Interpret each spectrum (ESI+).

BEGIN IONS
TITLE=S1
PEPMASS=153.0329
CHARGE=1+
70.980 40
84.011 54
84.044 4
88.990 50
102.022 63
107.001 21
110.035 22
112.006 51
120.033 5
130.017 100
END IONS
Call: Reads as magnesium adduct ion (MgC5H9N2S+). Estimated probability 0.64. tR 0.7 min.

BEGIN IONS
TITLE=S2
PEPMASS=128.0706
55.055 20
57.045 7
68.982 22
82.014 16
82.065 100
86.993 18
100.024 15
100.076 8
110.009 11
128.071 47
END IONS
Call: C6H10NO2+; most likely C6H9NO2 as [M+H]+. No structure assigned. Estimated probability 0.85. tR 0.7 min.
Assigned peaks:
- m/z 55.055 C4H7+ (loss of C2H3NO2)
- m/z 82.065 C5H8N+ (loss of CH2O2)
- m/z 100.076 C5H10NO+ (loss of CO)
- m/z 128.071 precursor
Ranked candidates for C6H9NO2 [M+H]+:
- 15% 2,3,4,5-tetrahydropyridine-2-carboxylic acid, O=C(O)C1CCCC=N1
- 85% something else

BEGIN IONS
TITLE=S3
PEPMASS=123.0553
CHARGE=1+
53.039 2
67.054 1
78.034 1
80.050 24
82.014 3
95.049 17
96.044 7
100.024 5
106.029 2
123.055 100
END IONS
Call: Tentatively Nicotinamide, NC(=O)c1cccnc1 or a related isomer (C6H6N2O, [M+H]+). Likely class: Pyridines and derivatives. Estimated probability 0.66. tR 0.7 min.
Assigned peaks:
- m/z 53.039 C4H5+ (loss of C2H2N2O)
- m/z 78.034 C5H4N+ (loss of CH3NO)
- m/z 80.050 C5H6N+ (loss of HNCO)
- m/z 96.044 C5H6NO+ (loss of HCN)
- m/z 106.029 C6H4NO+ (loss of NH3)
- m/z 123.055 precursor
Ranked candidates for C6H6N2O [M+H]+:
- 41% Nicotinamide, NC(=O)c1cccnc1
- 59% something else

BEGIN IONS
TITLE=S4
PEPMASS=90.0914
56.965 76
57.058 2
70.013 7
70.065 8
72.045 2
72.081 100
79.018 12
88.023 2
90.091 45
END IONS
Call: Tentatively Dimethylethanolamine, CN(C)CCO or a related isomer (C4H11NO, [M+H]+). Likely class: Organonitrogen compounds. Estimated probability 0.51. tR 0.7 min.
Assigned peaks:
- m/z 72.081 C4H10N+ (loss of H2O)
- m/z 90.091 precursor
Ranked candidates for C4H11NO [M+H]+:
- 49% Dimethylethanolamine, CN(C)CCO
- 51% something else

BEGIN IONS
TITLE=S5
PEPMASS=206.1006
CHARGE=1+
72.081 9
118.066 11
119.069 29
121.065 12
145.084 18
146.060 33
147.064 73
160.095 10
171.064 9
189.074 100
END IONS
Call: The ion is C11H13N2O2+. The selected precursor is its M+1 isotope peak. tR 0.7 min.

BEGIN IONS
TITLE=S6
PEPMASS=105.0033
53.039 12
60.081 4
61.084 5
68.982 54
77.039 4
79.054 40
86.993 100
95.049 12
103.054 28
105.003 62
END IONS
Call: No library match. No confident formula. Precursor loses H2O to 86.993, 2 H2O to 68.982. tR 0.7 min.

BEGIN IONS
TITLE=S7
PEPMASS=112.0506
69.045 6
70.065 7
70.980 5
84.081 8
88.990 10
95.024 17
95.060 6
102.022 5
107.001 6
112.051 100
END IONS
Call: C4H6N3O+; most likely C4H5N3O as [M+H]+. No structure assigned. tR 0.7 min.

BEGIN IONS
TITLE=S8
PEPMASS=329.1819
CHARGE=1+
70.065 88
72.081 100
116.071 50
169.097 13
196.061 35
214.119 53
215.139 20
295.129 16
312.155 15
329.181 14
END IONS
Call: Tentatively Val-Asn-Pro, CC(C)C(N)C(=O)NC(CC(N)=O)C(=O)N1CCCC1C(=O)O or a related isomer (C14H24N4O5, [M+H]+). Estimated probability 0.66. tR 0.8 min.
Assigned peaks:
- m/z 70.065 C4H8N+
- m/z 72.081 C4H10N+
- m/z 116.071 C5H10NO2+
- m/z 169.097 C8H13N2O2+ (loss of C6H12N2O3)
- m/z 196.061 C9H10NO4+ (loss of C5H15N3O)
- m/z 214.119 C9H16N3O3+ (loss of C5H9NO2)
- m/z 215.139 C10H19N2O3+ (loss of C4H6N2O2)
- m/z 312.155 C14H22N3O5+ (loss of NH3)
- m/z 329.181 precursor
Ranked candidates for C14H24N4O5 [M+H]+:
- 66% Val-Asn-Pro, CC(C)C(N)C(=O)NC(CC(N)=O)C(=O)N1CCCC1C(=O)O
- 34% something else

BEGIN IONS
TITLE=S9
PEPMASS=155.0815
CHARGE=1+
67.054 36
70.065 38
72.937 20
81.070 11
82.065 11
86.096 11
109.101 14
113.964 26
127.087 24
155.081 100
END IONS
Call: Ion formula probably C7H11N2O2+. Estimated probability 0.79. tR 0.8 min.
Assigned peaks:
- m/z 67.054 C5H7+ (loss of C2H4N2O2)
- m/z 70.065 C4H8N+ (loss of C3H3NO2)
- m/z 81.070 C6H9+ (loss of CH2N2O2)
- m/z 82.065 C5H8N+ (loss of C2H3NO2)
- m/z 127.087 C6H11N2O+ (loss of CO)
- m/z 155.081 precursor

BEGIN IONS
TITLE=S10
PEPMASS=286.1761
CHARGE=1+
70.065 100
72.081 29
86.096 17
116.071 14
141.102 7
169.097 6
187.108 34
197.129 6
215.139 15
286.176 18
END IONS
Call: Tentatively Val-Pro-Ala, CC(NC(=O)C1CCCN1C(=O)C(N)C(C)C)C(=O)O or a related isomer (C13H23N3O4, [M+H]+). Estimated probability 0.50. tR 0.8 min.
Assigned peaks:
- m/z 70.065 C4H8N+
- m/z 72.081 C4H10N+
- m/z 86.096 C5H12N+
- m/z 116.071 C5H10NO2+ (loss of C8H14N2O2)
- m/z 141.102 C7H13N2O+ (loss of C6H11NO3)
- m/z 169.097 C8H13N2O2+ (loss of C5H11NO2)
- m/z 187.108 C8H15N2O3+ (loss of C5H9NO)
- m/z 197.129 C10H17N2O2+ (loss of C3H7NO2)
- m/z 215.139 C10H19N2O3+ (loss of C3H5NO)
- m/z 286.176 precursor

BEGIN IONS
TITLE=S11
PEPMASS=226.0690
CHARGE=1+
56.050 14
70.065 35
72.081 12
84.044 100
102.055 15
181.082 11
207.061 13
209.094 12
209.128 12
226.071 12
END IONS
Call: Ion formula probably C8H13NNaO5+. Another ion of the same compound would help confirm this. Estimated probability 0.63. tR 0.8 min.
Assigned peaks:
- m/z 56.050 C3H6N+ (loss of C5H7NaO5)
- m/z 70.065 C4H8N+ (loss of C4H5NaO5)
- m/z 72.081 C4H10N+ (loss of C4H3NaO5)
- m/z 84.044 C4H6NO+ (loss of C4H7NaO4)
- m/z 102.055 C4H8NO2+ (loss of C4H5NaO3)

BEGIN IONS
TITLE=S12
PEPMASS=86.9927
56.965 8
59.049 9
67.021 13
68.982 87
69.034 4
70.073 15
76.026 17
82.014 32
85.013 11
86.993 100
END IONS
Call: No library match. No confident formula. Precursor loses H2O to 68.982. tR 0.9 min.

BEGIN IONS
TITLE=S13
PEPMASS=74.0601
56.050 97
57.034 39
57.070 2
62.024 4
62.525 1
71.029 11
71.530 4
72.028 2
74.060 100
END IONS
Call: The ion is C3H8NO+. Possibly formed in the source. Estimated probability 1.00. tR 0.9 min.
Assigned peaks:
- m/z 56.050 C3H6N+ (loss of H2O)
- m/z 57.034 C3H5O+ (loss of NH3)
- m/z 74.060 precursor

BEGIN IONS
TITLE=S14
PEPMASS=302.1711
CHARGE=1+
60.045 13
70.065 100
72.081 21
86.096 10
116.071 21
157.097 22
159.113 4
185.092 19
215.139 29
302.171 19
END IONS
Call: [M+H]+ of C13H23N3O5; probably Ser-Pro-Val, CC(C)C(NC(=O)C1CCCN1C(=O)C(N)CO)C(=O)O or a near isomer. Likely class: Carboxylic acids and derivatives. Estimated probability 0.72. tR 0.9 min.
Assigned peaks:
- m/z 60.045 C2H6NO+
- m/z 70.065 C4H8N+
- m/z 72.081 C4H10N+
- m/z 86.096 C5H12N+
- m/z 116.071 C5H10NO2+ (loss of C8H14N2O3)
- m/z 157.097 C7H13N2O2+ (loss of C6H11NO3)
- m/z 159.113 C7H15N2O2+ (loss of C6H9NO3)
- m/z 185.092 C8H13N2O3+ (loss of C5H11NO2)
- m/z 215.139 C10H19N2O3+ (loss of C3H5NO2)
- m/z 302.171 precursor
Ranked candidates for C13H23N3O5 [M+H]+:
- 72% Ser-Pro-Val, CC(C)C(NC(=O)C1CCCN1C(=O)C(N)CO)C(=O)O
- 28% something else

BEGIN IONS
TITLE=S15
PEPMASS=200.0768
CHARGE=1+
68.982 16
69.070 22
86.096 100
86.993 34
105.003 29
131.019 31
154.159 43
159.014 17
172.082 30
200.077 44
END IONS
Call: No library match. No confident formula. Precursor loses CO to 172.082. tR 0.9 min.

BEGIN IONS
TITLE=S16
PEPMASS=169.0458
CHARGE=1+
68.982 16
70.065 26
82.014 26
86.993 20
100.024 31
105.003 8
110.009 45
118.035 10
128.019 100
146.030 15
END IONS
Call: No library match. No confident formula. tR 1.0 min.

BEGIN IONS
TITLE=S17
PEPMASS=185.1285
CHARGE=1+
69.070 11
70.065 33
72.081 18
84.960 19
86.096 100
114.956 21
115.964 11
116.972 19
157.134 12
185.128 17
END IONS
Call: Ion formula probably C9H17N2O2+. Likely class: Carboxylic acids and derivatives. Estimated probability 0.85. tR 1.0 min.
Assigned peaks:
- m/z 69.070 C5H9+ (loss of C4H8N2O2)
- m/z 70.065 C4H8N+ (loss of C5H9NO2)
- m/z 72.081 C4H10N+ (loss of C5H7NO2)
- m/z 86.096 C5H12N+ (loss of C4H5NO2)
- m/z 157.134 C8H17N2O+ (loss of CO)
- m/z 185.128 precursor
Ranked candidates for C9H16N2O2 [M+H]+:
- 11% 3-methyl-6-(2-methylpropyl)piperazine-2,5-dione, CC(C)CC1NC(=O)C(C)NC1=O
- 8% 3-[(2S)-Butan-2-yl]-6-methylpiperazine-2,5-dione, CCC(C)C1NC(=O)C(C)NC1=O
- 81% something else

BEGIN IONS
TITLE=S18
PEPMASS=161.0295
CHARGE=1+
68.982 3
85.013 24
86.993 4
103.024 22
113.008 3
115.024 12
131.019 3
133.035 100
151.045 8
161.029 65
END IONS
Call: Reads as magnesium adduct ion (MgC4H9O5+). Estimated probability 0.59. tR 1.0 min.

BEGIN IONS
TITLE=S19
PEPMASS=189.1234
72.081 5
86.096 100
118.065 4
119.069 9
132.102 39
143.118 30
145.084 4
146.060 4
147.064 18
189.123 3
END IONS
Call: Tentatively Gly-Ile, CCC(C)C(NC(=O)CN)C(=O)O or a related isomer (C8H16N2O3, [M+H]+). Likely class: Carboxylic acids and derivatives. Estimated probability 0.58. tR 1.0 min.
Assigned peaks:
- m/z 72.081 C4H10N+ (loss of C4H7NO3)
- m/z 86.096 C5H12N+ (loss of C3H5NO3)
- m/z 132.102 C6H14NO2+ (loss of C2H3NO)
- m/z 143.118 C7H15N2O+ (loss of CH2O2)
- m/z 189.123 precursor
Ranked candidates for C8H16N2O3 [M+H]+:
- 30% Gly-Leu, CC(C)CC(NC(=O)CN)C(=O)O
- 11% Gly-Ile, CCC(C)C(NC(=O)CN)C(=O)O
- 59% something else

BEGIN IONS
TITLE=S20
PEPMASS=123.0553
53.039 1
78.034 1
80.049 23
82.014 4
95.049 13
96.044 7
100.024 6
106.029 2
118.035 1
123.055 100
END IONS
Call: Tentatively Nicotinamide, NC(=O)c1cccnc1 or a related isomer (C6H6N2O, [M+H]+). Likely class: Pyridines and derivatives. Estimated probability 0.66. tR 1.1 min.
Assigned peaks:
- m/z 53.039 C4H5+ (loss of C2H2N2O)
- m/z 78.034 C5H4N+ (loss of CH3NO)
- m/z 80.049 C5H6N+ (loss of HNCO)
- m/z 96.044 C5H6NO+ (loss of HCN)
- m/z 106.029 C6H4NO+ (loss of NH3)
- m/z 123.055 precursor
Ranked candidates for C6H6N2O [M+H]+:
- 41% Nicotinamide, NC(=O)c1cccnc1
- 59% something else

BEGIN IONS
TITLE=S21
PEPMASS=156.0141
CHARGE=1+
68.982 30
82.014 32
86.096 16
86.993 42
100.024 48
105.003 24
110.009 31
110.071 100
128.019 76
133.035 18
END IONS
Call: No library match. No confident formula. Precursor loses CO to 128.019, CH2O2 to 110.009, C2H2O3 to 82.014. tR 1.1 min.

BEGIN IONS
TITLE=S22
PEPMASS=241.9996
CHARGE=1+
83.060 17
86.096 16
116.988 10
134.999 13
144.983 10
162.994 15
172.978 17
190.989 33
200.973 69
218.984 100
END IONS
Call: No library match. No confident formula. tR 1.1 min.

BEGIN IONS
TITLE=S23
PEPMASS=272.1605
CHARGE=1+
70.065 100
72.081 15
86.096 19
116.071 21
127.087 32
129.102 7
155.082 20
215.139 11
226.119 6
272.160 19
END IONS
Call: Tentatively Gly-Pro-Val, CC(C)C(NC(=O)C1CCCN1C(=O)CN)C(=O)O or a related isomer (C12H21N3O4, [M+H]+). Likely class: Polypeptides. Estimated probability 0.65. tR 1.1 min.
Assigned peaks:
- m/z 70.065 C4H8N+
- m/z 72.081 C4H10N+
- m/z 86.096 C5H12N+ (loss of C7H10N2O4)
- m/z 116.071 C5H10NO2+ (loss of C7H12N2O2)
- m/z 127.087 C6H11N2O+ (loss of C6H11NO3)
- m/z 129.102 C6H13N2O+ (loss of C6H9NO3)
- m/z 155.082 C7H11N2O2+ (loss of C5H11NO2)
- m/z 215.139 C10H19N2O3+ (loss of C2H3NO)
- m/z 226.119 C10H16N3O3+ (loss of C2H6O)
- m/z 272.160 precursor
Ranked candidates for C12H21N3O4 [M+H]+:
- 65% Gly-Pro-Val, CC(C)C(NC(=O)C1CCCN1C(=O)CN)C(=O)O
- 35% something else

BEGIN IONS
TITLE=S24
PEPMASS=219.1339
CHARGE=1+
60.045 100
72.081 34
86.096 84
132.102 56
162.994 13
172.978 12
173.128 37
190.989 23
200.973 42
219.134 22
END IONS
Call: C9H19N2O4+; most likely C9H18N2O4 as [M+H]+. No structure assigned. Likely class: Carboxylic acids and derivatives. Estimated probability 0.95. tR 1.2 min.
Assigned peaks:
- m/z 60.045 C2H6NO+ (loss of C7H13NO3)
- m/z 72.081 C4H10N+ (loss of C5H9NO4)
- m/z 86.096 C5H12N+ (loss of C4H7NO4)
- m/z 132.102 C6H14NO2+ (loss of C3H5NO2)
- m/z 173.128 C8H17N2O2+ (loss of CH2O2)
- m/z 219.134 precursor
Ranked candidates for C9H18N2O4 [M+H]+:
- 30% Serylleucine, CC(C)CC(NC(=O)C(N)CO)C(=O)O
- 13% Ser-Ile, CCC(C)C(NC(=O)C(N)CO)C(=O)O
- 57% something else

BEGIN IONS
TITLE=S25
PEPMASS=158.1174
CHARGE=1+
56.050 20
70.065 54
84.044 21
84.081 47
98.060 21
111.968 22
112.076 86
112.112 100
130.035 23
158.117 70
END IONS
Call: C8H16NO2+; most likely C8H15NO2 as [M+H]+. No structure assigned. Estimated probability 0.76. tR 1.2 min.
Assigned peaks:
- m/z 56.050 C3H6N+ (loss of C5H10O2)
- m/z 70.065 C4H8N+ (loss of C4H8O2)
- m/z 84.044 C4H6NO+ (loss of C4H10O)
- m/z 84.081 C5H10N+ (loss of C3H6O2)
- m/z 98.060 C5H8NO+ (loss of C3H8O)
- m/z 112.076 C6H10NO+ (loss of C2H6O)
- m/z 112.112 C7H14N+ (loss of CH2O2)
- m/z 158.117 precursor

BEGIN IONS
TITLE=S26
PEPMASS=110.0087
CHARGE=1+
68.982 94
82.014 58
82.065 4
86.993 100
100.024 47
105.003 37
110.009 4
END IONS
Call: Reads as magnesium adduct ion (MgC3H4NO2+). Estimated probability 0.97. tR 1.2 min.

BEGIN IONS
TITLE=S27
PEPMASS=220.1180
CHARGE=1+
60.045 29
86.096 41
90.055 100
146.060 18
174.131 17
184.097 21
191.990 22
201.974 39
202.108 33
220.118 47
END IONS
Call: [M+H]+ of C9H17NO5; best candidate, uncertain: pantothenic acid, CC(C)(CO)C(O)C(=O)NCCC(=O)O. Estimated probability 0.58. tR 1.2 min.
Assigned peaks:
- m/z 60.045 C2H6NO+ (loss of C7H12O4)
- m/z 86.096 C5H12N+ (loss of C4H6O5)
- m/z 90.055 C3H8NO2+ (loss of C6H10O3)
- m/z 184.097 C9H14NO3+ (loss of 2 H2O)
- m/z 202.108 C9H16NO4+ (loss of H2O)
- m/z 220.118 precursor
Ranked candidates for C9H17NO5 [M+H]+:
- 58% pantothenic acid, CC(C)(CO)C(O)C(=O)NCCC(=O)O
- 3% COC(=O)CNC(=O)C(O)C(C)(C)CO
- 39% something else

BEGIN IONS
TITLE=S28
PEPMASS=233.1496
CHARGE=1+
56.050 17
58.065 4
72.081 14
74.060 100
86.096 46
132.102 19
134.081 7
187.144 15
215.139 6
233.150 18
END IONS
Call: C10H21N2O4+; most likely C10H20N2O4 as [M+H]+. No structure assigned. Likely class: Carboxylic acids and derivatives. Estimated probability 0.98. tR 1.2 min.
Assigned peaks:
- m/z 56.050 C3H6N+ (loss of C7H15NO4)
- m/z 72.081 C4H10N+ (loss of C6H11NO4)
- m/z 74.060 C3H8NO+ (loss of C7H13NO3)
- m/z 86.096 C5H12N+ (loss of C5H9NO4)
- m/z 132.102 C6H14NO2+ (loss of C4H7NO2)
- m/z 134.081 C5H12NO3+ (loss of C5H9NO)
- m/z 187.144 C9H19N2O2+ (loss of CH2O2)
- m/z 215.139 C10H19N2O3+ (loss of H2O)
- m/z 233.150 precursor
Ranked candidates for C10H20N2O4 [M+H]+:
- 30% Threonylleucine, CC(C)CC(NC(=O)C(N)C(C)O)C(=O)O
- 10% Thr-Ile, CCC(C)C(NC(=O)C(N)C(C)O)C(=O)O
- 60% something else

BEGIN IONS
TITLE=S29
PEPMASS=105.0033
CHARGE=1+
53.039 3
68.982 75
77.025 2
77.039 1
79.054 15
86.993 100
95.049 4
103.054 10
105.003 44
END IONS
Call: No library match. No confident formula. Precursor loses H2O to 86.993, 2 H2O to 68.982. tR 1.3 min.

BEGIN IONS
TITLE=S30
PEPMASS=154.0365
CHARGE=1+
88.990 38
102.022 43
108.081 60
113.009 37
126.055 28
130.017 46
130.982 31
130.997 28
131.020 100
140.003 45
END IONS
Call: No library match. No confident formula. tR 1.3 min.

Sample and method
Species: Mus musculus
Mass spectrometer: Q Exactive
This injection: treatment: Trypanosoma cruzi infection; material: small intestine contents; method: C8 reverse phase, positive mode, Q Exactive ddMS2; time: 12 days post infection
Project: Mice GIMap Small-Intestine Positive
